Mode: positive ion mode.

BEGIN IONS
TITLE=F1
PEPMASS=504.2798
70.0640 19 C4H8N+
84.0453 14
86.0954 56 C5H12N+
102.0532 30 C4H8NO2+
110.0671 16
120.0782 72 C8H10N+
130.0622 14
131.1149 12
132.0985 22
136.0740 24 C8H10NO+
147.1105 13 C6H15N2O2+
155.0796 34 C7H11N2O2+
159.0890 38 C10H11N2+
166.0828 15
171.1467 22 C9H19N2O+
173.1270 12 C8H17N2O2+
197.1260 100 C10H17N2O2+
201.1221 22 C9H17N2O3+
214.1557 20 C15H20N+
215.1369 84 C10H19N2O3+
216.1385 15
225.1215 15 C11H17N2O3+
226.1158 22 C10H16N3O3+
229.1194 15 C15H17O2+
229.1507 31
230.1276 17
235.1163 12
242.1459 23 C11H20N3O3+
243.1314 72 C11H19N2O4+
244.1336 16
244.1643 30
245.1689 15
263.1360 17 C14H19N2O3+
279.1333 14
302.0950 17
391.1959 17
END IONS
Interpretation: C25H38N5O6+; most likely C25H37N5O6 as [M+H]+. No structure assigned. This scan alone may not settle the call. (p = 0.85). It comes off at 203 s.

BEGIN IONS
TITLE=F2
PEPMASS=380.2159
74.0581 4
84.0426 4
86.0962 17 C5H12N+
101.0687 11 C4H9N2O+
103.0525 3
104.0508 2
110.0689 8 C5H8N3+
120.0785 65 C8H10N+
121.0808 8
132.0788 3
136.0753 3
142.1199 11 C8H16NO+
143.1167 7 C7H15N2O+
147.1133 2
158.0950 8 C11H12N+
159.0889 3
160.1109 3
166.0852 7 C9H12NO2+
176.1053 12 C11H14NO+
177.1032 5
187.1415 100 C9H19N2O2+ loss of C10H11NO3
188.1448 8
215.1346 3
221.1268 34 C12H17N2O2+ loss of C7H13NO3
222.1308 5
223.1524 4 C10H23O5+ loss of C9H7N3
233.1602 4
251.1437 2
265.1487 3
279.1690 6 C15H23N2O3+ loss of C4H7NO2
END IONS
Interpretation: [M+H]+ of C19H29N3O5; a weak lead is Thr-Leu-Phe, CC(C)CC(NC(=O)C(N)C(C)O)C(=O)NC(Cc1ccccc1)C(=O)O or something close to it. (p = 0.52). It comes off at 205 s.
Candidates for C19H29N3O5 [M+H]+, with the chance of each: Thr-Leu-Phe, CC(C)CC(NC(=O)C(N)C(C)O)C(=O)NC(Cc1ccccc1)C(=O)O 0.10; Thr-Phe-Leu, CC(C)CC(NC(=O)C(Cc1ccccc1)NC(=O)C(N)C(C)O)C(=O)O 0.06; Thr-Phe-Ile, CCC(C)C(NC(=O)C(Cc1ccccc1)NC(=O)C(N)C(C)O)C(=O)O 0.04; Thr-Ile-Phe, CCC(C)C(NC(=O)C(N)C(C)O)C(=O)NC(Cc1ccccc1)C(=O)O 0.04; none of these 0.76

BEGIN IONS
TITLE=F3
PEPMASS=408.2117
70.0639 13 C4H8N+
86.0945 54 C5H12N+
87.0997 6
102.0542 8 C4H8NO2+
103.0521 12 C8H7+
110.0680 14
120.0787 100 C8H10N+
121.0804 18
129.0642 9 C5H9N2O2+
129.0983 22
130.0638 8 C9H8N+
131.0475 6 C9H7O+
136.0726 93
137.0768 8
143.1166 6 C7H15N2O+
147.1078 6
159.0898 7 C10H11N2+
166.0838 29 C9H12NO2+
170.1134 7
173.1267 16 C8H17N2O2+
197.1274 17 C10H17N2O2+
199.1033 11
201.1210 7 C9H17N2O3+
215.1359 47 C10H19N2O3+ loss of C10H11NO3
216.1392 8
227.0983 7 C10H15N2O4+ loss of C10H15NO2
229.1496 9
235.1082 9 C17H15O+ loss of C3H15N3O5
242.1483 6
249.1215 5 C13H17N2O3+ loss of C7H13NO3
249.1586 14 C14H21N2O2+ loss of C6H9NO4
255.1432 6
277.1120 5
293.1445 8 C15H21N2O4+ loss of C5H9NO2
308.1621 6
374.1726 6
END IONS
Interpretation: [M+H]+ of C20H29N3O6; a weak lead is Glu-Leu-Phe, CC(C)CC(NC(=O)C(N)CCC(=O)O)C(=O)NC(Cc1ccccc1)C(=O)O or something close to it. (p = 0.56). It comes off at 206 s.
Candidates for C20H29N3O6 [M+H]+, with the chance of each: Glu-Leu-Phe, CC(C)CC(NC(=O)C(N)CCC(=O)O)C(=O)NC(Cc1ccccc1)C(=O)O 0.56; Glu-Ile-Phe, CCC(C)C(NC(=O)C(N)CCC(=O)O)C(=O)NC(Cc1ccccc1)C(=O)O 0.09; none of these 0.35

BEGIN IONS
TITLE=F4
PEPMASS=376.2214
70.0651 15 C4H8N+
84.0436 4 C4H6NO+
86.0951 29 C5H12N+
104.0519 4
110.0706 15 C5H8N3+
120.0780 60
121.0835 4
130.0624 6 C9H8N+
132.0975 4
136.0733 6 C8H10NO+
142.1199 7 C8H16NO+
143.1151 8 C7H15N2O+
144.0797 4
146.0588 15 C9H8NO+
146.1174 4
156.0744 5 C6H10N3O2+
157.0751 4
159.0902 7 C10H11N2+
166.0842 8 C9H12NO2+
169.1298 5
170.0593 6 C11H8NO+
178.1322 5 C10H16N3+ loss of C10H14O4
183.1103 5 C9H15N2O2+ loss of C11H15NO2
183.1442 4
187.1416 27 C9H19N2O2+ loss of C11H11NO2
188.0682 33 C11H10NO2+ loss of C9H20N2O2
201.1183 5
205.0932 4 C11H13N2O2+ loss of C9H17NO2
211.1443 4
215.1334 8
221.1265 4 C12H17N2O2+ loss of C8H13NO2
223.1505 11
233.1623 4 C14H21N2O+ loss of C6H9NO3
251.1489 5
263.1370 100 C14H19N2O3+ loss of C6H11NO
264.1395 15
END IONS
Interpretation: C20H30N3O4+; most likely C20H29N3O4 as [M+H]+. No structure assigned. (p = 0.85). It comes off at 206 s.
Candidates for C20H29N3O4 [M+H]+, with the chance of each: Ile-Pro-Phe, CCC(C)C(N)C(=O)N1CCCC1C(=O)NC(Cc1ccccc1)C(=O)O 0.23; Ile-Phe-Pro, CCC(C)C(N)C(=O)NC(Cc1ccccc1)C(=O)N1CCCC1C(=O)O 0.15; Leu-Pro-Phe, CC(C)CC(N)C(=O)N1CCCC1C(=O)NC(Cc1ccccc1)C(=O)O 0.14; Leu-Phe-Pro, CC(C)CC(N)C(=O)NC(Cc1ccccc1)C(=O)N1CCCC1C(=O)O 0.09; none of these 0.39

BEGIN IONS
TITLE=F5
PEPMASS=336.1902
70.0643 3
86.0950 14 C5H12N+
102.0548 2
103.0521 3
110.0695 8 C5H8N3+
120.0786 100 C8H10N+
121.0811 7
130.0605 2
130.0795 2
132.1017 5
136.0730 3
143.1154 26 C7H15N2O+ loss of C10H11NO3
159.0894 4
166.0844 7 C9H12NO2+ loss of C8H14N2O2
167.0881 3
177.0992 18 C10H13N2O+ loss of C7H13NO3
178.1083 3
END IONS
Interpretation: [M+H]+ of C17H25N3O4; a weak lead is Gly-Leu-Phe, CC(C)CC(NC(=O)CN)C(=O)NC(Cc1ccccc1)C(=O)O or something close to it. (p = 0.51). It comes off at 207 s.
Candidates for C17H25N3O4 [M+H]+, with the chance of each: Gly-Leu-Phe, CC(C)CC(NC(=O)CN)C(=O)NC(Cc1ccccc1)C(=O)O 0.29; Gly-Phe-Leu, CC(C)CC(NC(=O)C(Cc1ccccc1)NC(=O)CN)C(=O)O 0.05; Gly-Phe-Ile, CCC(C)C(NC(=O)C(Cc1ccccc1)NC(=O)CN)C(=O)O 0.05; Gly-Ile-Phe, CCC(C)C(NC(=O)CN)C(=O)NC(Cc1ccccc1)C(=O)O 0.05; none of these 0.56

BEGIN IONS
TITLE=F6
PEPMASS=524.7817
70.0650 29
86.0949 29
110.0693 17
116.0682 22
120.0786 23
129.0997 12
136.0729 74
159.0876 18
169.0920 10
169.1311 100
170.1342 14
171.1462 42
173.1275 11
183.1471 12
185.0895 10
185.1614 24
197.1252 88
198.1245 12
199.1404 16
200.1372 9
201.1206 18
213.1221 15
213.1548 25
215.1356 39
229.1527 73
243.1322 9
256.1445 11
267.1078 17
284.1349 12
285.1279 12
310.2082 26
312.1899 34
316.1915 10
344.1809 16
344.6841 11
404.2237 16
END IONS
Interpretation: Fragments with one fitting formula: 116.0682 C5H10NO2+, 86.0949 C5H12N+, 70.0650 C4H8N+. It comes off at 209 s.

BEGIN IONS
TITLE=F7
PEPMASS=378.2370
70.0645 15 C4H8N+
72.0805 20 C4H10N+
86.0951 100 C5H12N+
87.0977 15
104.0503 9
110.0695 25 C5H8N3+
120.0787 93 C8H10N+
121.0807 8
124.1090 5
130.0633 5 C9H8N+
132.0782 9 C9H10N+
132.0984 9
136.0726 12
156.0765 4
159.0895 20 C10H11N2+
166.0579 5 C7H8N3O2+
166.0845 17 C9H12NO2+
170.0572 5 C11H8NO+
172.1119 39
173.1154 4
176.1018 16 C6H14N3O3+
185.1630 87 C10H21N2O+ loss of C10H11NO3
186.0889 5 C12H12NO+ loss of C8H20N2O3
186.1637 8
187.0851 4 C11H11N2O+ loss of C9H21NO3
205.0568 5 C10H9N2O3+ loss of C10H23NO
213.1583 14 C11H21N2O2+ loss of C9H11NO2
216.1088 5
217.1350 41
221.1267 13 C12H17N2O2+ loss of C8H15NO2
229.1519 37 C11H21N2O3+ loss of C9H11NO
233.1424 5
263.1340 5 C14H19N2O3+ loss of C6H13NO
265.1512 11 C14H21N2O3+ loss of C6H11NO
279.1657 5 C15H23N2O3+ loss of C5H9NO
368.1263 5
END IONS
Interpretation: [M+H]+ of C20H31N3O4; a weak lead is Val-Ile-Phe, CCC(C)C(NC(=O)C(N)C(C)C)C(=O)NC(Cc1ccccc1)C(=O)O or something close to it. (p = 0.52). It comes off at 210 s.
Candidates for C20H31N3O4 [M+H]+, with the chance of each: Val-Leu-Phe, CC(C)CC(NC(=O)C(N)C(C)C)C(=O)NC(Cc1ccccc1)C(=O)O 0.19; Val-Ile-Phe, CCC(C)C(NC(=O)C(N)C(C)C)C(=O)NC(Cc1ccccc1)C(=O)O 0.08; none of these 0.73

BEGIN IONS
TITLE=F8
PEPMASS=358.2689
72.0813 2
86.0952 100 C5H12N+
87.0988 5
110.0683 9
111.0730 2
120.0782 4 C8H10N+
132.0995 5 C6H14NO2+
136.0741 2
155.0773 4
159.0900 2
187.1094 2
199.1493 2
199.1784 47 C11H23N2O+ loss of C7H13NO3
200.1788 3
227.1715 7 C12H23N2O2+ loss of C6H13NO2
245.1828 17 C12H25N2O3+ loss of C6H11NO
277.1229 2
284.1176 2
END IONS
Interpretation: C18H36N3O4+; most likely C18H35N3O4 as [M+H]+. No structure assigned. (p = 0.97). It comes off at 210 s.
Candidates for C18H35N3O4 [M+H]+, with the chance of each: Leu-leu-leu, CC(C)CC(N)C(=O)NC(CC(C)C)C(=O)NC(CC(C)C)C(=O)O 0.15; Ile-Ile-Ile, CCC(C)C(N)C(=O)NC(C(=O)NC(C(=O)O)C(C)CC)C(C)CC 0.04; none of these 0.81

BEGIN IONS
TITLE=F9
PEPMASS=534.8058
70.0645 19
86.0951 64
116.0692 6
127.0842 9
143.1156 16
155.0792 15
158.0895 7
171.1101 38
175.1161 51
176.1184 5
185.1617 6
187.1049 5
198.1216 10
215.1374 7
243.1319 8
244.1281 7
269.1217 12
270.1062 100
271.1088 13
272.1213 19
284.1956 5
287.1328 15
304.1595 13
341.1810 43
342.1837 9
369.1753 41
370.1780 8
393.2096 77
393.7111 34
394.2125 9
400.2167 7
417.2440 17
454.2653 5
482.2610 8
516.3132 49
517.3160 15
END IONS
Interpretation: Fragments with one fitting formula: 116.0692 C5H10NO2+, 86.0951 C5H12N+, 70.0645 C4H8N+. It comes off at 213 s.

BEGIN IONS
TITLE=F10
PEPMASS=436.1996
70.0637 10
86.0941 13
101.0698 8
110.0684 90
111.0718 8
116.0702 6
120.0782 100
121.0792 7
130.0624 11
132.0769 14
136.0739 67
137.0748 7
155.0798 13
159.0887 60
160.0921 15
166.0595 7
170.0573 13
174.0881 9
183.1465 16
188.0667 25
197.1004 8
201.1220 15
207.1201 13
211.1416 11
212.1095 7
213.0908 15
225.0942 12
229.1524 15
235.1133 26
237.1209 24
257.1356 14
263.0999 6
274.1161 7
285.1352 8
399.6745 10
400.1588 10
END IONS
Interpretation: Fragments with one fitting formula: 116.0702 C5H10NO2+, 101.0698 C4H9N2O+, 70.0637 C4H8N+. It comes off at 213 s.

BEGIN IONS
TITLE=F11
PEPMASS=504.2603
70.0651 13
86.0948 29
110.0704 22
120.0783 18
129.1006 10
130.0623 17
132.0783 16
132.1005 15
136.0724 38
141.1021 8
143.1152 22
155.0780 14
159.0888 38
167.0910 7
171.1114 8
178.0606 12
187.0858 8
188.0686 23 C11H10NO2+
195.0855 39 C7H15O6+
197.0798 8 C10H13O4+
201.1217 10
205.0925 9
215.1393 14 C15H19O+
229.1523 100
230.1533 10
243.1367 7
243.1666 8
249.1544 15
263.1376 10
276.1277 8
316.1280 12
357.2125 8
372.1720 7
416.2631 29
423.1922 9
462.2643 11
END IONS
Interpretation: Ion formula probably C24H42NO8S+. The call may need more than this one scan. (p = 0.54). It comes off at 216 s.

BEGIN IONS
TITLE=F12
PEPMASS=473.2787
70.0647 14 C4H8N+
86.0956 13 C5H12N+
104.0505 7 C4H10NS+
110.0709 2
120.0789 20 C8H10N+
136.0744 5 C8H10NO+
155.1146 3
159.0879 4
169.1310 6 C9H17N2O+
172.1122 21 C9H18NS+
173.1165 2
183.1488 4
200.1364 11 C9H18N3O2+
201.1236 4
215.1368 34 C10H19N2O3+
216.1395 3
217.1335 24 C10H21N2OS+
218.1362 3
219.1428 3
228.1324 3
229.1519 100 C11H21N2O3+
230.1556 8
231.1568 2
233.1622 5 C14H21N2O+
243.1704 3
263.1382 2
END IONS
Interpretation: Ion formula probably C22H41N4O5S+. (p = 0.87). It comes off at 218 s.

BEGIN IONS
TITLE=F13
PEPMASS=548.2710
70.0639 5 C4H8N+
86.0950 13 C5H12N+
87.0962 2
120.0784 24 C8H10N+
130.0622 5
132.0779 6
136.0736 2
141.0990 2
144.0791 2
159.0892 43 C10H11N2+
160.0916 6
169.1283 4
170.0595 4
183.1469 3
187.1053 100 C8H15N2O3+
187.1414 3
188.1081 8
203.1011 9 C8H15N2O4+
211.1392 5 C6H19N4O4+
219.1472 49 C13H19N2O+
220.1514 9
221.1497 2
229.1524 2
231.0948 7 C9H15N2O5+
247.1424 40 C14H19N2O2+
248.1434 6
263.1354 7 C14H19N2O3+
270.1215 2
300.1625 2
300.1891 8 C14H26N3O4+
301.1535 17
302.1528 4
318.1776 8 C17H24N3O3+
319.1796 2
360.2245 2
546.2467 8
END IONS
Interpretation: C26H38N5O8+; most likely C26H37N5O8 as [M+H]+. No structure assigned. (p = 0.85). It comes off at 218 s.

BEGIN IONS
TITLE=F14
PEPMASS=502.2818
70.0647 14 C4H8N+
86.0953 17 C5H12N+
120.0784 19 C8H10N+
121.0990 17 C9H13+
126.0196 73 C2H8NO3S+
129.0999 16
130.0625 13 C9H8N+
141.0653 14
145.0996 18 C11H13+
147.1135 24
159.0882 32
159.1136 29
161.1296 22 C12H17+
173.1287 21
185.1296 20 C14H17+
196.1401 19
197.1260 31
199.1069 13
199.1450 19 C15H19+
214.1530 34
215.1379 16
229.1534 37
263.1354 100
279.2072 18
281.2244 65 C18H33S+
282.2282 24
295.2411 29 C19H35S+
299.2333 35 C21H31O+
305.2265 33
323.2349 90
324.2369 29
341.2452 51
448.2509 44
449.2513 18
466.2626 45
467.2641 13
END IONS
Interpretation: C25H44NO7S+; most likely C25H43NO7S as [M+H]+. No structure assigned. (p = 0.94). It comes off at 219 s.
Candidates for C25H43NO7S [M+H]+, with the chance of each: CC(CC(=O)NCCS(=O)(=O)O)C1CCC2C3C(O)C(O)C4CC(O)CCC4(C)C3CCC12C (in silico) 0.21; CC12CCC(O)CC1CC(O)C1C2CC(O)C2(C)C(CCCC(=O)NCCS(=O)(=O)O)CCC12 0.05; CC(CC(=O)NCCS(=O)(=O)O)C1CCC2C3C(O)CC4CC(O)CCC4(C)C3CC(O)C12C 0.03; none of these 0.71

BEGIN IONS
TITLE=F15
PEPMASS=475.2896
70.0644 28 C4H8N+
86.0946 51 C5H12N+
110.0680 16
120.0779 40
132.0795 16 C9H10N+
143.1143 8
159.0893 49 C10H11N2+
166.0837 10 C9H12NO2+
170.0591 10 C11H8NO+
172.1137 11
173.1251 19 C8H17N2O2+
183.1109 18 C9H15N2O2+
183.1461 27 C10H19N2O+
185.1642 9
187.1414 30 C9H19N2O2+
197.1254 10 C10H17N2O2+
199.1786 12 C11H23N2O+
200.1373 15 C9H18N3O2+
201.1209 45 C9H17N2O3+
202.1220 12
211.1445 12 C16H19+
215.1357 54 C10H19N2O3+
217.1333 29
221.1278 28
228.1277 11
229.1189 14 C15H17O2+
229.1516 96 C11H21N2O3+
230.1543 12
233.1625 19 C14H21N2O+
243.1667 8 C12H23N2O3+
244.1052 15 C13H14N3O2+
245.1866 12 C17H25O+
263.1357 100 C14H19N2O3+
264.1327 9
287.1390 9
329.0773 16
END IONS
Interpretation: Ion formula probably C25H39N4O5+. (p = 0.64). It comes off at 220 s.

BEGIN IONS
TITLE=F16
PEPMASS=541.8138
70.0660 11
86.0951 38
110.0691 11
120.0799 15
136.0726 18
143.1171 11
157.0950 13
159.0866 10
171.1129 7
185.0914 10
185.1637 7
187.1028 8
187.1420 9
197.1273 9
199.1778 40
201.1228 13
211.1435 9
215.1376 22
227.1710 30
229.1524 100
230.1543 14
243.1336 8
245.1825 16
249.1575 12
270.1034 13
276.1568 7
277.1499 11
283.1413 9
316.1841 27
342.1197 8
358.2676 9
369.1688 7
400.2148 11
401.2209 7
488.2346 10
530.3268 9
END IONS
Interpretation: Fragments with one fitting formula: 143.1171 C7H15N2O+, 120.0799 C8H10N+, 86.0951 C5H12N+. It comes off at 222 s.

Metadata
Sample origin: Mus musculus
MS platform: impact
Preparation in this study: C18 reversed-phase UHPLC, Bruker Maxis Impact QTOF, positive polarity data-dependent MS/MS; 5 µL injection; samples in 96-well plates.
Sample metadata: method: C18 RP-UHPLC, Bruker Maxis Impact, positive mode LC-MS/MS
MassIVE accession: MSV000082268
